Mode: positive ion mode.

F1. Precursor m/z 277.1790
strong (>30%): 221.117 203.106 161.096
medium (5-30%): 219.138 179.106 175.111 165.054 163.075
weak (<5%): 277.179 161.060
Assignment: Unknown. Elutes at 10.4 min.

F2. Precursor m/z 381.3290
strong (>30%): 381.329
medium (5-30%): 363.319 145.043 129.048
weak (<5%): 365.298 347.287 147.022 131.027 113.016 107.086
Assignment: Fragments with one fitting formula: 107.086 C8H11+. Elutes at 10.3 min.

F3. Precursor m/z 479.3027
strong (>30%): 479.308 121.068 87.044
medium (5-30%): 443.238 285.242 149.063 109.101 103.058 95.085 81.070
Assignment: Fragments with one fitting formula: 109.101 C8H13+, 95.085 C7H11+, 87.044 C4H7O2+, 81.070 C6H9+. Elutes at 10.0 min.

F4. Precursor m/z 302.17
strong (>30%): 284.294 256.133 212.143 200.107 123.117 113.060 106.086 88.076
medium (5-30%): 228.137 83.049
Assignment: Fragments with one fitting formula: 123.117 C9H15+, 113.060 C6H9O2+, 106.086 C4H12NO2+, 88.076 C4H10NO+, 83.049 C5H7O+. Elutes at 9.8 min.

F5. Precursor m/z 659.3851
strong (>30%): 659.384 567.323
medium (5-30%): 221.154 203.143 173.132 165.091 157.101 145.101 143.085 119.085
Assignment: Fragments with one fitting formula: 173.132 C13H17+, 165.091 C10H13O2+, 157.101 C12H13+, 143.085 C11H11+, 119.085 C9H11+. Elutes at 10.3 min.

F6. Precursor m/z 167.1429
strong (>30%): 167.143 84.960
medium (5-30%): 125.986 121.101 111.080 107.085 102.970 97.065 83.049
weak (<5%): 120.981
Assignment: Fragments with one fitting formula: 121.101 C9H13+, 111.080 C7H11O+, 107.085 C8H11+, 97.065 C6H9O+, 83.049 C5H7O+. Elutes at 9.5 min.

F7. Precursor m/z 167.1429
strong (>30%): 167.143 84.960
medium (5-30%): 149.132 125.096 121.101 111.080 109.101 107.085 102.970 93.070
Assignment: Fragments with one fitting formula: 149.132 C11H17+, 125.096 C8H13O+, 121.101 C9H13+, 111.080 C7H11O+, 109.101 C8H13+, 107.085 C8H11+, 93.070 C7H9+. Elutes at 9.9 min.

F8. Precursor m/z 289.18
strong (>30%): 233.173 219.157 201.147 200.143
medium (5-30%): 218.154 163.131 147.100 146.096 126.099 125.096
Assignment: Fragments with one fitting formula: 125.096 C8H13O+. Elutes at 9.8 min.

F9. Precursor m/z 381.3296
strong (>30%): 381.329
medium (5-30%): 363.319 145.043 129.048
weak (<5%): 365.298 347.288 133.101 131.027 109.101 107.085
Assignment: Fragments with one fitting formula: 133.101 C10H13+, 109.101 C8H13+, 107.085 C8H11+. Elutes at 10.1 min.

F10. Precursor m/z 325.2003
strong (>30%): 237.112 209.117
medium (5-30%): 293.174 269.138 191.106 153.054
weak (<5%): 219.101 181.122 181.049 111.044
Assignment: Fragments with one fitting formula: 153.054 C8H9O3+. Elutes at 10.1 min.

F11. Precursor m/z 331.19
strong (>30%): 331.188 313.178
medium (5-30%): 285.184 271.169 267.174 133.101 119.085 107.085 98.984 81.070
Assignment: Fragments with one fitting formula: 133.101 C10H13+, 119.085 C9H11+, 107.085 C8H11+, 81.070 C6H9+. Elutes at 9.4 min.

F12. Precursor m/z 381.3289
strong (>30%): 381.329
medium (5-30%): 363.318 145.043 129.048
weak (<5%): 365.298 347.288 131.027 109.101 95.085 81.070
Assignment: Fragments with one fitting formula: 109.101 C8H13+, 95.085 C7H11+, 81.070 C6H9+. Elutes at 10.5 min.

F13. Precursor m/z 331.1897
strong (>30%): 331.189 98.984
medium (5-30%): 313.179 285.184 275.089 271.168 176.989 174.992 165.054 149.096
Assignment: Fragments with one fitting formula: 149.096 C10H13O+. Elutes at 9.3 min.

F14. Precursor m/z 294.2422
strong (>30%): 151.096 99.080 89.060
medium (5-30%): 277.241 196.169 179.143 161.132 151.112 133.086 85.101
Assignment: Fragments with one fitting formula: 161.132 C12H17+, 151.112 C10H15O+, 99.080 C6H11O+, 89.060 C4H9O2+, 85.101 C6H13+. Often a marker: 89.060 (polyethylene glycol unit); isomers are possible. Elutes at 10.0 min.

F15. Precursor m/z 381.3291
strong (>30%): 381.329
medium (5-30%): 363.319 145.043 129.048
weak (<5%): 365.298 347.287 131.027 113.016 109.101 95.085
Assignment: Fragments with one fitting formula: 109.101 C8H13+, 95.085 C7H11+. Elutes at 10.6 min.
